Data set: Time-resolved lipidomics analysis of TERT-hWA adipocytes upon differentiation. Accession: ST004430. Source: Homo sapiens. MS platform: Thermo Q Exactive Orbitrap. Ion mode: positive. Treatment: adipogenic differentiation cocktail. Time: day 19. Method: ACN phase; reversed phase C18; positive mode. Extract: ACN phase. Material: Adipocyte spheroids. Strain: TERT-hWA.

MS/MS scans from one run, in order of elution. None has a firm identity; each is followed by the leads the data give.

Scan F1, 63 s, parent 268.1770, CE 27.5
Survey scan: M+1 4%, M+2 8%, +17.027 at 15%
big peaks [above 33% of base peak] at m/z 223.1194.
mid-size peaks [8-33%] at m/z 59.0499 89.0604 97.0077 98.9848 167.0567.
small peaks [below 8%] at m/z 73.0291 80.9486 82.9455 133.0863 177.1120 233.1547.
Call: Neutral losses: C2H7N to 223.1194. Small ions: 167.0567 C6H7N4O2+, 133.0863 C6H13O3+, 89.0604 C4H9O2+. Commonly read as 89.0604 (polyethylene glycol unit), though other structures fit. Ranked ion formulas (unconfirmed): C12H22N5O2+, score 0.17.

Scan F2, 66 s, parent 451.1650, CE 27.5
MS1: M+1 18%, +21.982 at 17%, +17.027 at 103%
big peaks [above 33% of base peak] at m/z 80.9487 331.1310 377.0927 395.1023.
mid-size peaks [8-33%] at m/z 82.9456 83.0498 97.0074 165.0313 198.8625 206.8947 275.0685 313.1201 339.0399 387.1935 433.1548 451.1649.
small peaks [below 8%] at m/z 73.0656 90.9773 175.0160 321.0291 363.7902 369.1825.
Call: Neutral losses: H2O to 433.1548, C4H8 to 395.1023. Small ions: 83.0498 C5H7O+.

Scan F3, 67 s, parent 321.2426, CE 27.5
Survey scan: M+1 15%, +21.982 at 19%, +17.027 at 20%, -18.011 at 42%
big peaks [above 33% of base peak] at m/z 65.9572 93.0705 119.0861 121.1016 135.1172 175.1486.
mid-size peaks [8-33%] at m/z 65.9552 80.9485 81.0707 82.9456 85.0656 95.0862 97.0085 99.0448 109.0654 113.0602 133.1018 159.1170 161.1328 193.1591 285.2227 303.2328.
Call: Ion formula C20H33O3+; adduct and structure open.
Annotated peaks: 81.0707 C6H9+; 85.0656 C5H9O+; 93.0705 C7H9+; 95.0862 C7H11+; 99.0448 C5H7O2+; 109.0654 C7H9O+; 113.0602 C6H9O2+; 119.0861 C9H11+; 121.1016 C9H13+; 133.1018 C10H13+; 135.1172 C10H15+; 159.1170 C12H15+; 161.1328 C12H17+; 175.1486 C13H19+; 193.1591 C13H21O+; 285.2227 C20H29O+ (loss of 2 H2O); 303.2328 C20H31O2+ (loss of H2O)

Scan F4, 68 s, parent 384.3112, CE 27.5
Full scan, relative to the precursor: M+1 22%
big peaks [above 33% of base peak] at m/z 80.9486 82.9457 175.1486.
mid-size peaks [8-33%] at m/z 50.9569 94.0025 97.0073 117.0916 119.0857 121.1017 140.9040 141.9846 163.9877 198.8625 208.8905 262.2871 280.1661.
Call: Tentative composition C22H42NO4+. The call may need more than this one scan. Much of the strong signal is not assigned to this ion.

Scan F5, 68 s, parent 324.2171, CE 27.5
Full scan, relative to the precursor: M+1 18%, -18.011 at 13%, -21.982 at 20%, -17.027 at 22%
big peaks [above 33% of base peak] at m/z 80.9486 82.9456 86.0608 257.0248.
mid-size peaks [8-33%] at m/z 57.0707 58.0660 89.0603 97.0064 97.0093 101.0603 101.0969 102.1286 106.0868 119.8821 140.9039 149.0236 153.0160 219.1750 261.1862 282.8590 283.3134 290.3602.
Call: Tentative composition C18H30NO4+. Much of the strong signal is not assigned to this ion.

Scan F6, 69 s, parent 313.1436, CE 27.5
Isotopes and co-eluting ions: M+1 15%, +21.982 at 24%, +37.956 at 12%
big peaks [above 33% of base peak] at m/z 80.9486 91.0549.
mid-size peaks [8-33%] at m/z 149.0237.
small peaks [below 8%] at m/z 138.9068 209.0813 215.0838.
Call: [M+H]+ of C19H20O4; probably Benzyl butyl phthalate, CCCCOC(=O)c1ccccc1C(=O)OCc1ccccc1 or a near isomer. Likely class: Benzene and substituted derivatives.
Annotated peaks: 91.0549 C7H7+; 149.0237 C8H5O3+; 209.0813 C11H13O4+
Candidates for C19H20O4 [M+H]+, with the chance of each: Benzyl butyl phthalate, CCCCOC(=O)c1ccccc1C(=O)OCc1ccccc1: 0.80; something else: 0.20

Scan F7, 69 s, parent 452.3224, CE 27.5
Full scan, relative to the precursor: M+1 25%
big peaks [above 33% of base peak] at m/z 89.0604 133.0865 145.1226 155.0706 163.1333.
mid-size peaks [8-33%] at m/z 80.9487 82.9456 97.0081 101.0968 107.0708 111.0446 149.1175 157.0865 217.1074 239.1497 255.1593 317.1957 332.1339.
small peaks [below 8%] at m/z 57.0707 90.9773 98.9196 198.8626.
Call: [M+NH4]+ of C22H42O8, probably Bis[2-(2-butoxyethoxy)ethyl] hexandioate, CCCCOCCOCCOC(=O)CCCCC(=O)OCCOCCOCCCC.
Annotated peaks: 57.0707 C4H9+; 89.0604 C4H9O2+; 101.0968 C6H13O+; 107.0708 C4H11O3+; 111.0446 C6H7O2+; 133.0865 C6H13O3+; 145.1226 C8H17O2+; 149.1175 C7H17O3+; 155.0706 C8H11O3+; 157.0865 C8H13O3+; 163.1333 C8H19O3+; 217.1074 C10H17O5+; 239.1497 C10H23O6+
Candidates for C22H42O8 [M+NH4]+, with the chance of each: Bis[2-(2-butoxyethoxy)ethyl] hexandioate, CCCCOCCOCCOC(=O)CCCCC(=O)OCCOCCOCCCC: 0.70; something else: 0.30

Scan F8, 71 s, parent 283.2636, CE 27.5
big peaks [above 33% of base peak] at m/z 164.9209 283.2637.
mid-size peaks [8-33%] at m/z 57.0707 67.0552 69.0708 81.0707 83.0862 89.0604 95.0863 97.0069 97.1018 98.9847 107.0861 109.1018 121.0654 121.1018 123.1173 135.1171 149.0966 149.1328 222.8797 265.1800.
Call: Ion C18H35O2+, likely [M+H]+ of C18H34O2; structure open. The spectrum may be mixed.
Annotated peaks: 57.0707 C4H9+; 67.0552 C5H7+; 69.0708 C5H9+; 81.0707 C6H9+; 83.0862 C6H11+; 95.0863 C7H11+; 97.1018 C7H13+; 107.0861 C8H11+; 109.1018 C8H13+; 121.1018 C9H13+; 123.1173 C9H15+; 135.1171 C10H15+; 149.1328 C11H17+; 283.2637 C18H35O2+ precursor
